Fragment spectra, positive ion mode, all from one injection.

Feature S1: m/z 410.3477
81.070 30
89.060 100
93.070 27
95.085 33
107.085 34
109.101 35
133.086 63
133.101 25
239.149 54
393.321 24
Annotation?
[M+NH4]+ of C21H44O6; a weak lead is 2-[2-[2-[2-(2-undecoxyethoxy)ethoxy]ethoxy]ethoxy]ethanol, CCCCCCCCCCCOCCOCCOCCOCCOCCO or something close to it. Class: Organooxygen compounds. Eluted at 10.7 min.
Ranked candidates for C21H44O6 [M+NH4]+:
  2-[2-[2-[2-(2-undecoxyethoxy)ethoxy]ethoxy]ethoxy]ethanol, CCCCCCCCCCCOCCOCCOCCOCCOCCO, p=0.41
  none of these, p=0.59
Fragment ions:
  81.070 C6H9+
  93.070 C7H9+
  95.085 C7H11+
  107.085 C8H11+
  109.101 C8H13+
  239.149 C10H23O6+
  393.321 C21H45O6+ loss of NH3

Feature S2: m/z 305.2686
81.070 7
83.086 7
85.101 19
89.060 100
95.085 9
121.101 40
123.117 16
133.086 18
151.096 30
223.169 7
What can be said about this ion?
[M+H]+ of C17H36O4; a weak lead is 2-[2-(2-undecoxyethoxy)ethoxy]ethanol, CCCCCCCCCCCOCCOCCOCCO or something close to it. Eluted at 10.7 min.
Ranked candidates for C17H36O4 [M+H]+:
  2-[2-(2-undecoxyethoxy)ethoxy]ethanol, CCCCCCCCCCCOCCOCCOCCO, p=0.57
  none of these, p=0.43
Fragment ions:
  81.070 C6H9+
  83.086 C6H11+
  85.101 C6H13+
  95.085 C7H11+
  123.117 C9H15+
  151.096 C6H15O4+

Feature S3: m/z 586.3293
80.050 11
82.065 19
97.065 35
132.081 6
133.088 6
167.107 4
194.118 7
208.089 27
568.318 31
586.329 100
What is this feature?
Mass differences fit H2O to 568.318. Tentative formulas, best first: C33H49NO6P+ (97% of fragment height); C35H44N3O5+ (97% of fragment height). If C33H49NO6P+: fragment formulas: 568.318 C33H47NO5P+, 194.118 C11H16NO2+, 167.107 C10H15O2+, 132.081 C9H10N+, 97.065 C6H9O+, 82.065 C5H8N+, 80.050 C5H6N+. Eluted at 10.6 min.

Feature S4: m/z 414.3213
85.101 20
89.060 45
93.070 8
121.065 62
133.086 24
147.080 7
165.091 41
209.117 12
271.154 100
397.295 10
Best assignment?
C23H44NO5+; most likely C23H40O5 as [M+NH4]+. No structure assigned. Eluted at 10.7 min.
Ranked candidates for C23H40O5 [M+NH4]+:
  CCCCCCC(C)(C)c1ccc(OCCOCCOCCOCCO)cc1, p=0.30
  none of these, p=0.70
Fragment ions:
  85.101 C6H13+
  93.070 C7H9+
  121.065 C8H9O+
  147.080 C10H11O+
  165.091 C10H13O2+
  209.117 C12H17O3+
  271.154 C14H23O5+
  397.295 C23H41O5+ loss of NH3

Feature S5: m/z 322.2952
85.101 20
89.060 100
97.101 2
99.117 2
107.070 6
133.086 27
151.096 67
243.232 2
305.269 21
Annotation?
[M+NH4]+ of C17H36O4; a weak lead is 2-[2-(2-undecoxyethoxy)ethoxy]ethanol, CCCCCCCCCCCOCCOCCOCCO or something close to it. Eluted at 10.7 min.
Ranked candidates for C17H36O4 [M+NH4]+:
  2-[2-(2-undecoxyethoxy)ethoxy]ethanol, CCCCCCCCCCCOCCOCCOCCO, p=0.69
  2-[2-[2-(9-methyldecoxy)ethoxy]ethoxy]ethanol, CC(C)CCCCCCCCOCCOCCOCCO, p=0.07
  none of these, p=0.24
Fragment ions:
  85.101 C6H13+
  107.070 C4H11O3+
  151.096 C6H15O4+
  305.269 C17H37O4+ loss of NH3

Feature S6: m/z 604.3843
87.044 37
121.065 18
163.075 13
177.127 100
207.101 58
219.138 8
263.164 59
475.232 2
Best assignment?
Likely Cc1cc(CCC(=O)OCCOCCOCCOC(=O)CCc2cc(C)c(O)c(C(C)(C)C)c2)cc(C(C)(C)C)c1O (C34H50O8, [M+NH4]+). Class: Benzene and substituted derivatives. Eluted at 10.7 min.
Ranked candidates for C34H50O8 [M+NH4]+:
  Cc1cc(CCC(=O)OCCOCCOCCOC(=O)CCc2cc(C)c(O)c(C(C)(C)C)c2)cc(C(C)(C)C)c1O, p=0.85
  none of these, p=0.15
Fragment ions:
  87.044 C4H7O2+
  121.065 C8H9O+
  163.075 C10H11O2+
  177.127 C12H17O+ (*Cc1cc(C)c(O)c(C(C)(C)C)c1)
  207.101 C12H15O3+
  219.138 C14H19O2+ (*C(=O)CCc1cc(C)c(O)c(C(C)(C)C)c1)
  263.164 C16H23O3+ (*CCOC(=O)CCc1cc(C)c(O)c(C(C)(C)C)c1)

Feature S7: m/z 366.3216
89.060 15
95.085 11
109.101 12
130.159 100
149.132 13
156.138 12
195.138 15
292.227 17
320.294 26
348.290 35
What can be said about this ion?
Best ion formula, uncertain: C19H44NO5+. Eluted at 10.7 min.
Fragment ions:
  95.085 C7H11+
  109.101 C8H13+
  130.159 C8H20N+
  149.132 C11H17+
  156.138 C9H18NO+
  195.138 C12H19O2+

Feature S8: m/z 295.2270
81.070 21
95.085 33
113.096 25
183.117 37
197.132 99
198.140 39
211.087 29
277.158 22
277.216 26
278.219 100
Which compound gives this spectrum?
C18H31O3+; most likely C18H30O3 as [M+H]+. No structure assigned. Eluted at 10.6 min.
Fragment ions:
  81.070 C6H9+
  95.085 C7H11+
  113.096 C7H13O+
  197.132 C15H17+ loss of C3H14O3
  198.140 C15H18+•
  277.216 C18H29O2+ loss of H2O

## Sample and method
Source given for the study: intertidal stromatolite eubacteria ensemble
Instrument: Q Exactive
Material: pool water (dissolved organic matter)
Site: S8
Method: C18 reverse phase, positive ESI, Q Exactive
Setting: stromatolite barrage pool
Dataset: South African (Nov 2018) stromatolites Dissolved Organic Matter analysis of Schoenmakerskop barrage pool
